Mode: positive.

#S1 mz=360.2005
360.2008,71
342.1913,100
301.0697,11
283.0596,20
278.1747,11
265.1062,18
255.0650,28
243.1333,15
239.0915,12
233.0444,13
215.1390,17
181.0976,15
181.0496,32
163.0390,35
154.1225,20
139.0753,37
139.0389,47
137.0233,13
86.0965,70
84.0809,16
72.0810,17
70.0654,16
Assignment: Neutral losses: H2O to 342.1913. Small ions: 139.0389 C7H7O3+, 86.0965 C5H12N+, 84.0809 C5H10N+, 72.0810 C4H10N+, 70.0654 C4H8N+. No confident formula. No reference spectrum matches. Retention 134 s.

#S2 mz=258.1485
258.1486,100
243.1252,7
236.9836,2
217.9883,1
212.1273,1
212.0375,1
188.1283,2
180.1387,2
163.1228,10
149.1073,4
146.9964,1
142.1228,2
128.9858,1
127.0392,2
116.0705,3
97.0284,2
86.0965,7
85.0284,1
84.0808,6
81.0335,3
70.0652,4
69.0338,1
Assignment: Small ions: 163.1228 C10H15N2+, 149.1073 C9H13N2+, 142.1228 C8H16NO+, 97.0284 C5H5O2+, 86.0965 C5H12N+, 85.0284 C4H5O2+, 84.0808 C5H10N+, 81.0335 C5H5O+, 70.0652 C4H8N+, 69.0338 C4H5O+. No confident formula. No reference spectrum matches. Retention 135 s.

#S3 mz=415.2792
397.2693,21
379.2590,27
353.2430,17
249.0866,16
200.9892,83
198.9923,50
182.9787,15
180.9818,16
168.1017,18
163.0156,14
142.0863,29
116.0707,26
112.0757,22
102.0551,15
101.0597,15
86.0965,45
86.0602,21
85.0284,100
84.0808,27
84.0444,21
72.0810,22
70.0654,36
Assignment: Tentative composition C21H39N2O6+. Retention 135 s.
Peaks:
  m/z 70.0654 C4H8N+
  m/z 72.0810 C4H10N+
  m/z 84.0444 C4H6NO+
  m/z 84.0808 C5H10N+
  m/z 85.0284 C4H5O2+
  m/z 86.0602 C4H8NO+
  m/z 86.0965 C5H12N+
  m/z 101.0597 C5H9O2+
  m/z 102.0551 C4H8NO2+
  m/z 112.0757 C6H10NO+
  m/z 116.0707 C5H10NO2+
  m/z 142.0863 C7H12NO2+
  m/z 168.1017 C9H14NO2+
  m/z 353.2430 C19H33N2O4+ (loss of C2H6O2)
  m/z 379.2590 C21H35N2O4+ (loss of 2 H2O)
  m/z 397.2693 C21H37N2O5+ (loss of H2O)

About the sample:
Organism: Homo sapiens
Instrument: Q Exactive
Material: stool
Treatment: stored dry (no buffer)
Method: C18 RP UHPLC positive, Q Exactive
Dataset: Neurogerm Core buffer-stored samples.
MassIVE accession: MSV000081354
